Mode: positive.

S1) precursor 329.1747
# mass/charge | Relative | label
81.070 | 0.153 | C6H9+
95.086 | 0.190 | C7H11+
105.070 | 0.148 | C8H9+
119.086 | 0.157 | C9H11+
177.035 | 0.273 | 
183.116 | 0.154 | C14H15+
197.133 | 0.201 | C15H17+
211.112 | 0.157 | C15H15O+
213.092 | 0.150 | C14H13O2+
223.148 | 0.153 | C17H19+
251.143 | 0.140 | C18H19O+ (loss of C2H6O3)
255.137 | 0.145 | 
255.952 | 0.564 | 
265.159 | 0.142 | C19H21O+ (loss of CH2O2 + H2O)
269.154 | 0.160 | C18H21O2+ (loss of C2H4O2)
283.169 | 0.268 | C19H23O2+ (loss of CH2O2)
311.164 | 0.340 | C20H23O3+ (loss of H2O)
329.174 | 1.000 | precursor
ID: Ion formula C20H25O4+; adduct and structure open. Confidence 1.00. tR 527 s.

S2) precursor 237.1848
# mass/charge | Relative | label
93.070 | 0.335 | C7H9+
95.086 | 0.289 | C7H11+
107.086 | 0.353 | C8H11+
119.086 | 0.263 | C9H11+
121.101 | 0.544 | C9H13+
123.081 | 0.500 | C8H11O+
131.086 | 0.233 | 
133.102 | 0.277 | C10H13+
145.102 | 0.234 | 
149.096 | 0.249 | C10H13O+ (loss of C5H12O)
159.117 | 0.260 | C12H15+ (loss of C3H10O2)
173.133 | 0.282 | C13H17+ (loss of C2H8O2)
177.090 | 0.406 | 
177.128 | 0.339 | C12H17O+ (loss of C3H8O)
191.107 | 0.280 | 
191.143 | 0.389 | C13H19O+ (loss of C2H6O)
219.138 | 1.000 | 
237.183 | 0.296 | precursor
ID: Likely formula C15H24O2 ([M+H]+, ion C15H25O2+). Confidence 0.80. tR 527 s.

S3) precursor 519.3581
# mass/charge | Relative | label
119.086 | 0.025 | 
121.102 | 0.022 | 
133.102 | 0.025 | 
135.081 | 0.023 | 
159.118 | 0.021 | 
214.159 | 0.181 | C15H20N+
215.168 | 0.024 | 
229.183 | 0.092 | 
256.206 | 0.072 | C18H26N+
324.267 | 0.050 | 
475.368 | 1.000 | C32H47N2O+ (loss of CO2)
519.358 | 0.518 | precursor
ID: Likely formula C33H46N2O3 ([M+H]+, ion C33H47N2O3+). Confidence 0.71. tR 529 s.

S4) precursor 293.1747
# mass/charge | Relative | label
95.086 | 0.136 | C7H11+
119.086 | 0.158 | C9H11+
121.101 | 0.276 | C9H13+
133.101 | 0.177 | C10H13+
145.101 | 0.160 | 
153.055 | 0.341 | C8H9O3+
159.117 | 0.159 | C12H15+
173.133 | 0.155 | C13H17+
187.148 | 0.169 | C14H19+
215.143 | 0.149 | C15H19O+ (loss of C2H6O3)
229.160 | 0.204 | C16H21O+ (loss of CH2O2 + H2O)
231.180 | 0.324 | 
233.154 | 0.164 | C15H21O2+ (loss of C2H4O2)
247.169 | 0.377 | C16H23O2+ (loss of CH2O2)
252.185 | 0.768 | 
257.154 | 0.228 | C17H21O2+ (loss of 2 H2O)
275.165 | 0.621 | C17H23O3+ (loss of H2O)
293.175 | 1.000 | precursor
ID: Ion formula C17H25O4+; adduct and structure open. Confidence 1.00. tR 531 s.

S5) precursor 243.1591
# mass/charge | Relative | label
81.071 | 0.253 | C6H9+
91.055 | 0.134 | C7H7+
95.086 | 0.181 | C7H11+
105.070 | 0.178 | C8H9+
107.086 | 0.138 | C8H11+
109.102 | 0.134 | C8H13+
119.086 | 0.257 | C9H11+
121.102 | 0.150 | C9H13+
123.117 | 0.189 | C9H15+
133.101 | 0.196 | C10H13+
147.117 | 0.832 | C11H15+ (loss of C2H8O4)
157.101 | 0.150 | C12H13+ (loss of CH10O4)
165.128 | 0.368 | C11H17O+ (loss of C2H6O3)
175.112 | 0.187 | C12H15O+ (loss of CH8O3)
189.164 | 0.267 | 
193.123 | 0.127 | C12H17O2+ (loss of CH6O2)
207.174 | 0.115 | 
229.144 | 1.000 | C12H21O4+ (loss of CH2)
ID: Tentatively the lipid FA 12:2;O2 methyl ester (C13H22O4, [M+H]+). Confidence 0.53. tR 535 s.

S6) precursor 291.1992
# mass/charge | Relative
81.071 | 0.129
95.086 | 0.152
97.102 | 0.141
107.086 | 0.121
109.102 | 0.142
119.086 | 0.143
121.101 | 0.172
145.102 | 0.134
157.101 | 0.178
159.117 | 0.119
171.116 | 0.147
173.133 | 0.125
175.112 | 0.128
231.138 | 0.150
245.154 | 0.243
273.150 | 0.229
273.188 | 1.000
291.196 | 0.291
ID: Precursor loses H2O to 273.188. Fragments with one fitting formula: 97.102 C7H13+. Tentative formulas, best first: C15H31O3S+, score 0.19. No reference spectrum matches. tR 537 s.

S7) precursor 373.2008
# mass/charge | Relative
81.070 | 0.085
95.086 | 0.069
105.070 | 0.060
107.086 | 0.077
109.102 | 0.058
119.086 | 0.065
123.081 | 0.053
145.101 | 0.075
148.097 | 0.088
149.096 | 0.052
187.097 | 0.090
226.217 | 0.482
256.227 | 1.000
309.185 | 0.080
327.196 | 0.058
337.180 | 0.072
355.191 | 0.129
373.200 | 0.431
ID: Ion formula probably C22H29O5+. Some main peaks are unassigned, so the spectrum may be mixed. tR 540 s.

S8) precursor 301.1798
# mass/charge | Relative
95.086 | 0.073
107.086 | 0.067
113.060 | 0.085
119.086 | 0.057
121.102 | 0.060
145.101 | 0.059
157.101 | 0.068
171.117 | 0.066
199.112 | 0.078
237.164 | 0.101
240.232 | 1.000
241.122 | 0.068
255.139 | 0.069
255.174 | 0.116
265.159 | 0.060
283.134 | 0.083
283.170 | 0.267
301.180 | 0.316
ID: Ion formula C19H25O3+; adduct and structure open. tR 546 s.

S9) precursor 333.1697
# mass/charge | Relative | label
95.086 | 0.336 | C7H11+
107.086 | 0.514 | C8H11+
119.086 | 0.424 | C9H11+
121.102 | 0.369 | C9H13+
133.101 | 0.371 | C10H13+
157.101 | 0.361 | C12H13+
159.117 | 0.511 | C12H15+
185.133 | 0.318 | C14H17+
227.143 | 0.350 | C16H19O+
269.157 | 0.363 | 
269.189 | 0.368 | 
287.164 | 0.517 | C18H23O3+ (loss of CH2O2)
287.201 | 0.570 | 
297.185 | 0.566 | 
298.188 | 1.000 | 
315.159 | 0.540 | 
315.196 | 0.896 | 
333.169 | 0.892 | precursor
ID: Ion formula C19H25O5+; adduct and structure open. A better scan would help confirm this. Confidence 0.98. tR 546 s.

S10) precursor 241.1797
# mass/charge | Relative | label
79.055 | 0.112 | C6H7+
81.071 | 0.227 | C6H9+
91.055 | 0.106 | C7H7+
93.070 | 0.164 | C7H9+
95.086 | 0.275 | C7H11+
97.065 | 0.225 | C6H9O+
105.070 | 0.197 | C8H9+
107.086 | 0.173 | C8H11+
109.101 | 0.116 | C8H13+
119.086 | 0.127 | C9H11+
121.101 | 0.343 | C9H13+
131.086 | 0.298 | C10H11+
145.101 | 0.253 | 
147.117 | 0.723 | C11H15+ (loss of C3H10O3)
187.148 | 0.738 | C14H19+ (loss of 3 H2O)
205.159 | 0.178 | C14H21O+ (loss of 2 H2O)
223.169 | 1.000 | C14H23O2+ (loss of H2O)
241.180 | 0.142 | precursor
ID: Tentatively the lipid FA 14:2;O (C14H24O3, [M+H]+). Confidence 0.51. tR 546 s.

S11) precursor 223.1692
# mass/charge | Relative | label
79.055 | 0.205 | C6H7+
81.071 | 0.177 | C6H9+
91.055 | 0.121 | C7H7+
93.070 | 0.228 | C7H9+
95.086 | 0.199 | C7H11+
97.065 | 0.331 | C6H9O+
105.070 | 0.180 | C8H9+
107.086 | 0.185 | C8H11+
119.086 | 0.129 | C9H11+
121.102 | 0.310 | C9H13+
131.086 | 0.243 | 
145.101 | 0.205 | 
147.117 | 0.452 | C11H15+ (loss of C3H8O2)
149.024 | 1.000 | 
177.055 | 0.173 | 
187.148 | 0.406 | C14H19+ (loss of 2 H2O)
205.159 | 0.109 | C14H21O+ (loss of H2O)
223.169 | 0.564 | precursor
ID: Ion formula C14H23O2+; adduct and structure open. Confidence 0.96. tR 547 s.

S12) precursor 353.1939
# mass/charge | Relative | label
81.071 | 0.060 | C6H9+
93.071 | 0.062 | C7H9+
105.071 | 0.059 | C8H9+
107.087 | 0.066 | C8H11+
121.102 | 0.070 | C9H13+
133.102 | 0.064 | C10H13+
147.117 | 0.068 | C11H15+
159.117 | 0.082 | C12H15+
173.133 | 0.060 | C13H17+
183.118 | 0.057 | C14H15+
233.154 | 0.096 | C15H21O2+
271.208 | 0.088 | 
276.125 | 0.073 | 
289.219 | 0.115 | 
317.175 | 0.087 | 
318.138 | 0.122 | 
336.149 | 0.101 | 
353.196 | 1.000 | precursor
ID: Likely formula C17H30O6 ([M+Na]+, ion C17H30NaO6+). Another ion of the same compound would help confirm this. Confidence 0.89. tR 551 s.

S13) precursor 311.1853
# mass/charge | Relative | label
111.043 | 0.044 | 
153.055 | 0.088 | C8H9O3+
181.050 | 0.043 | C9H9O4+
181.122 | 0.031 | 
191.107 | 0.048 | C12H15O2+
209.117 | 1.000 | C12H17O3+
237.112 | 0.793 | C13H17O4+ (loss of C4H10O)
255.123 | 0.140 | C13H19O5+ (loss of C4H8)
293.175 | 0.066 | C17H25O4+ (loss of H2O)
311.188 | 0.046 | precursor
ID: Likely formula C17H26O5 ([M+H]+, ion C17H27O5+). Confidence 0.83. tR 553 s.

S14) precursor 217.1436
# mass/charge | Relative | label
79.055 | 0.116 | C6H7+
81.070 | 0.129 | C6H9+
83.086 | 0.261 | C6H11+
93.070 | 0.107 | C7H9+
97.102 | 0.833 | C7H13+
107.086 | 0.359 | C8H11+
125.096 | 1.000 | C8H13O+ (loss of C3H8O3)
131.085 | 0.101 | C10H11+ (loss of CH10O4)
135.081 | 0.244 | C9H11O+ (loss of C2H10O3)
143.086 | 0.104 | 
153.091 | 0.229 | C9H13O2+ (loss of C2H8O2)
157.101 | 0.170 | 
157.122 | 0.107 | C9H17O2+ (loss of C2H4O2)
171.116 | 0.276 | 
175.112 | 0.084 | 
199.075 | 0.094 | 
199.112 | 0.179 | 
203.128 | 0.524 | C10H19O4+ (loss of CH2)
ID: Tentatively 10-Methoxy-10-oxodecanoic acid, COC(=O)CCCCCCCCC(=O)O or a related isomer (C11H20O4, [M+H]+). Confidence 0.55. tR 555 s.
Possible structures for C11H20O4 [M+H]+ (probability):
  Dimethyl azelate, COC(=O)CCCCCCCC(=O)OC, p=16%
  azelaic acid monoethyl ester, CCOC(=O)CCCCCCCC(=O)O, p=7%
  10-Methoxy-10-oxodecanoic acid, COC(=O)CCCCCCCCC(=O)O, p=6%
  not listed, p=71%

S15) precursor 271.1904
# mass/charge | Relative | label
81.071 | 0.183 | C6H9+
91.055 | 0.132 | C7H7+
93.070 | 0.265 | C7H9+
95.086 | 0.214 | C7H11+
97.102 | 0.161 | C7H13+
107.086 | 0.182 | C8H11+
109.102 | 0.182 | C8H13+
119.086 | 0.257 | C9H11+
121.101 | 0.230 | C9H13+
133.101 | 0.457 | C10H13+
137.096 | 0.156 | C9H13O+
189.164 | 0.599 | C14H21+ (loss of CH6O4)
199.148 | 0.169 | C15H19+ (loss of H8O4)
207.174 | 0.299 | C14H23O+ (loss of CH2O2 + H2O)
217.159 | 0.161 | C15H21O+ (loss of 3 H2O)
235.169 | 0.527 | C15H23O2+ (loss of 2 H2O)
253.180 | 0.167 | C15H25O3+ (loss of H2O)
271.191 | 1.000 | precursor
ID: Likely formula C15H26O4 ([M+H]+, ion C15H27O4+). Likely class: Fatty Acyls. Confidence 0.86. tR 559 s.

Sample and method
Source given for the study: environmental samples
Acquired on: Q Exactive
Preparation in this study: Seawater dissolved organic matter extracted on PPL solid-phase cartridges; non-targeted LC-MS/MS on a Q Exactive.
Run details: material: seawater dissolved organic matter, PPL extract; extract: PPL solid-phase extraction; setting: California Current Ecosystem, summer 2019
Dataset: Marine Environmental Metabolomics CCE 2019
